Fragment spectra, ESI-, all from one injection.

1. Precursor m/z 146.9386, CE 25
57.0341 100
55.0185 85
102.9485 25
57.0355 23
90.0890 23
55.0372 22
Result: No confident match or formula. The spectrum may be mixed. Observed at 11.6 min.

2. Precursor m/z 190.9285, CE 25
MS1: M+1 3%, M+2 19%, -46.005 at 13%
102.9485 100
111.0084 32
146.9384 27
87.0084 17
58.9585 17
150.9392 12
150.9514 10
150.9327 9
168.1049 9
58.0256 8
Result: Likely inorganic or metal-containing ion. (p = 0.80). Observed at 11.7 min.

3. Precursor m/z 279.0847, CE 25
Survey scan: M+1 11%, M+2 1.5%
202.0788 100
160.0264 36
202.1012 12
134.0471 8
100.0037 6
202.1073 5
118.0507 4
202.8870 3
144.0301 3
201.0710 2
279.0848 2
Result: Not annotated. Observed at 11.7 min.

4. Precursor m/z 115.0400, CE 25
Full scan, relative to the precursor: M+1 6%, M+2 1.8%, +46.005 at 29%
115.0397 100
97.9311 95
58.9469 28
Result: The ion is C5H7O3-. This scan alone may not settle the call. Observed at 12.0 min.

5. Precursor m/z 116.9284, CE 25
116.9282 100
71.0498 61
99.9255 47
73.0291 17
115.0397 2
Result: Unassigned. The spectrum may be mixed. Observed at 12.0 min.

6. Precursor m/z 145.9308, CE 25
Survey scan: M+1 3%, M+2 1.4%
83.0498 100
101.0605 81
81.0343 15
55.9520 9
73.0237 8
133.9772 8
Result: Not annotated. Observed at 12.2 min.

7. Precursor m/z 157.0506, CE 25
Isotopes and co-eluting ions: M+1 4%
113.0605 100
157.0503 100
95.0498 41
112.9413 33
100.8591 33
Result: C7H9O4-; most likely C7H10O4 as [M-H]-. No structure assigned. (p = 0.89). Observed at 12.3 min.
Fragment ions: 95.0498 C6H7O- loss of CH2O3; 113.0605 C6H9O2- loss of CO2; 157.0503 C7H9O4- precursor

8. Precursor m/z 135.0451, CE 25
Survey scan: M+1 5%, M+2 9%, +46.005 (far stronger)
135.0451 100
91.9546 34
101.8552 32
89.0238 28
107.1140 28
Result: Tentative composition C8H7O2-. Observed at 12.3 min.

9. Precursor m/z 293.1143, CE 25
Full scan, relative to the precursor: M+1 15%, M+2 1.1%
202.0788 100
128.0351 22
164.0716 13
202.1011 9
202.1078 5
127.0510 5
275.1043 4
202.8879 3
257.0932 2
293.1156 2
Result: The ion is C14H17N2O5-. Much of the strong signal is not assigned to this ion. Observed at 12.3 min.

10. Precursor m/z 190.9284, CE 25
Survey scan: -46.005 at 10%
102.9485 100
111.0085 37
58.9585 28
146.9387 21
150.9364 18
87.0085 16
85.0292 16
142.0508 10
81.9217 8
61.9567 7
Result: Likely inorganic or metal-containing ion. (p = 0.80). Observed at 12.5 min.

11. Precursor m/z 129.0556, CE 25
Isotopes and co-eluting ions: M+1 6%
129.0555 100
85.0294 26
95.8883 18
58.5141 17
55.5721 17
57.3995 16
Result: The ion is C6H9O3-. This scan alone may not settle the call. Observed at 12.5 min.

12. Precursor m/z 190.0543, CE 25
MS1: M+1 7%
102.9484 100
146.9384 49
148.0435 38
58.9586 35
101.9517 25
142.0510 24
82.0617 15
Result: C7H13NO3S, seen as [M-H]-; assigned to N-acetyl-dl-methionine, CSCCC(NC(C)=O)C(=O)O. Much of the strong signal is not assigned to this ion. Observed at 12.6 min.

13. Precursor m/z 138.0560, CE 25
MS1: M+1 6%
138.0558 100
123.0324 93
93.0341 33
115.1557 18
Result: C7H8NO2-; most likely C7H9NO2 as [M-H]-. No structure assigned. (p = 0.89). Observed at 12.6 min.
Fragment ions: 93.0341 C6H5O- loss of CH3NO; 123.0324 C6H5NO2-•; 138.0558 C7H8NO2- precursor

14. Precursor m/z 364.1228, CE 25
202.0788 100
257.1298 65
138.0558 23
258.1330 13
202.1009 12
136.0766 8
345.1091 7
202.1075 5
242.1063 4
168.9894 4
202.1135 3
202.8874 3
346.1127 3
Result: Ranked ion formulas (unconfirmed): C17H20FN3O3P- (score 0.51, explains 59%). If right, neutral C17H21FN3O3P, [M-H]-. The spectrum may be mixed. Observed at 12.7 min.

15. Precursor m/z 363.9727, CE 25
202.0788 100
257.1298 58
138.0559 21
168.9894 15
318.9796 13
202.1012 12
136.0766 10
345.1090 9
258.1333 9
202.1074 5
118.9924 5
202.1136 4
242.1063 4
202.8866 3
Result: No annotation. The spectrum may be mixed. Observed at 12.7 min.

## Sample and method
Organism or sample type: Homo sapiens
Mass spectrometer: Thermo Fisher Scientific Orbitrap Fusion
Preparation in this study: Milk and stool extracted with ice-cold methanol (stool in methanol:water 1:1, bead-beaten), diluted 1:10; reversed-phase Luna C18 LC, Orbitrap Fusion, positive and negative mode, 120,000 resolution.
Material: infant stool
Clinical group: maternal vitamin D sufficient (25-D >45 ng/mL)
Extract: methanol
Sample metadata: vitamin d status: High; sample source: Infant Stool MS Ionization
Dataset: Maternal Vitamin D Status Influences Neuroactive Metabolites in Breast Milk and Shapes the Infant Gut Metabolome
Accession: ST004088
